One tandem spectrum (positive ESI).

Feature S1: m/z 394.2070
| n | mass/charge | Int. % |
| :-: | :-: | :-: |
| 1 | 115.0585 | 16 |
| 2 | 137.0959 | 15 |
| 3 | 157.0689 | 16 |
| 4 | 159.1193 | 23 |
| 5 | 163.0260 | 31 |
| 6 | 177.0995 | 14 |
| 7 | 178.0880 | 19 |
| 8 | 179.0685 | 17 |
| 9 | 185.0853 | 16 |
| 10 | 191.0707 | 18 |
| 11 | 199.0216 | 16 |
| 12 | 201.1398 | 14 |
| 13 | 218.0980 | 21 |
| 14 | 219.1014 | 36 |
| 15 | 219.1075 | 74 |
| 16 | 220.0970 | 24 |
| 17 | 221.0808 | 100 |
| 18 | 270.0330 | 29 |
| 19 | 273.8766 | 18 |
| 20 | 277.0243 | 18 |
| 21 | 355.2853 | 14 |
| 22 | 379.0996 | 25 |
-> No confident formula. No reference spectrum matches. tR 171 s. CE 15.

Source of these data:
Acquired on: Waters SYNAPT G2-S
